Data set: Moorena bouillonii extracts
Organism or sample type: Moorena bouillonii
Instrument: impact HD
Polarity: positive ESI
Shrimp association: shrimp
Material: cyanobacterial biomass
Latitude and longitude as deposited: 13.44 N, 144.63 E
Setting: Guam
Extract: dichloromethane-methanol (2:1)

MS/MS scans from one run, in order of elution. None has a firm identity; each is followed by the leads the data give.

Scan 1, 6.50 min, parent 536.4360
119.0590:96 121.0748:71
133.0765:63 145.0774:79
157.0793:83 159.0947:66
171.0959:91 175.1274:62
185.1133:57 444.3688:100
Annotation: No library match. No formula scored well. Low-mass fragments fit 133.0765 C8H9N2+.

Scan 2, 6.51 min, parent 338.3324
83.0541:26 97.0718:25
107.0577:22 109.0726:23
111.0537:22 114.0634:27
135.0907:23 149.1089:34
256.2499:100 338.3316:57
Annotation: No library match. No formula scored well.

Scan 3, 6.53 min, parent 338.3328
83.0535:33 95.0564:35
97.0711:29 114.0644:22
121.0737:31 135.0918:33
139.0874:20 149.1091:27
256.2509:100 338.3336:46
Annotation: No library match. No formula scored well. Low-mass fragments fit 135.0918 C8H11N2+.

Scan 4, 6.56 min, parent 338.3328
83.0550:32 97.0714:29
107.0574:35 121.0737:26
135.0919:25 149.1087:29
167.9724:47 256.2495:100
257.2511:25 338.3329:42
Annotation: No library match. No formula scored well. Low-mass fragments fit 135.0919 C8H11N2+.

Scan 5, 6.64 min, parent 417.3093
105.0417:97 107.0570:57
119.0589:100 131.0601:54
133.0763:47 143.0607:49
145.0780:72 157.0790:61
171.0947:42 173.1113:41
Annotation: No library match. No formula scored well. Low-mass fragments fit 143.0607 C9H7N2+, 133.0763 C8H9N2+, 131.0601 C8H7N2+.

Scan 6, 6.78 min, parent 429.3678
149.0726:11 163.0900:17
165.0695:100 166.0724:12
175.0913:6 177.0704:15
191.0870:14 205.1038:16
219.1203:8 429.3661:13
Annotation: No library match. Ranked ion formulas (unconfirmed): C24H49N2O4+ 0.09.

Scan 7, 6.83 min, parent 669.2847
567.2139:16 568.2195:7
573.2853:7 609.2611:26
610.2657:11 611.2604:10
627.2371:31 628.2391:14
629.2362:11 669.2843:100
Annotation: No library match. No formula scored well. Neutral losses: C3H6 to 627.2371, C2H4O2 to 609.2611.

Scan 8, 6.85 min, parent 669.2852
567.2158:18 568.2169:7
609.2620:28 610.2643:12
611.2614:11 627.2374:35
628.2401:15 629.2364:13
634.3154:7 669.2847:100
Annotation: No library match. No formula scored well. Neutral losses: C3H6 to 627.2374, C2H4O2 to 609.2620.

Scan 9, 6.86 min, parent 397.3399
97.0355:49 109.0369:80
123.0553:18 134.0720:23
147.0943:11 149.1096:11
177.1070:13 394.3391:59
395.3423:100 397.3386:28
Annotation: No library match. No formula scored well. Low-mass fragments fit 123.0553 C6H7N2O+.

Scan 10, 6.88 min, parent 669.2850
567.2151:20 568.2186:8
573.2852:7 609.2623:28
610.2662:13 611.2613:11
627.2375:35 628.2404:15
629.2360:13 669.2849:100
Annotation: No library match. No formula scored well. Neutral losses: C3H6 to 627.2375, C2H4O2 to 609.2623.

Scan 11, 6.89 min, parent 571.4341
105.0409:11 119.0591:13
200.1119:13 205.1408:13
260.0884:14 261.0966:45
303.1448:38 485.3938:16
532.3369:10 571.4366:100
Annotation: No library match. No formula scored well.

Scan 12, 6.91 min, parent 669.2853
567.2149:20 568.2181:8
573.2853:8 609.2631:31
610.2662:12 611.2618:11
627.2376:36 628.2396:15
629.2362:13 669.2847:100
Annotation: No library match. No formula scored well. Neutral losses: C3H6 to 627.2376, C2H4O2 to 609.2631.

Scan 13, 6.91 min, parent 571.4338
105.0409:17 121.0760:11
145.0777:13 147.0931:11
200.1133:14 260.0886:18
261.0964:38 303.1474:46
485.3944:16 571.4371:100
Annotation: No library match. No formula scored well. Low-mass fragments fit 121.0760 C7H9N2+.

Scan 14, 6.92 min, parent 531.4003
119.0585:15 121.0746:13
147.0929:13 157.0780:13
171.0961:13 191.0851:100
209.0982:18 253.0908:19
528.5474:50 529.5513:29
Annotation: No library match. No formula scored well.

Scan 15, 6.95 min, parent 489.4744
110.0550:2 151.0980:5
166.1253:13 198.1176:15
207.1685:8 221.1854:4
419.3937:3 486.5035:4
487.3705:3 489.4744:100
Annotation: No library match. No formula scored well. Low-mass fragments fit 151.0980 C7H11N4+.
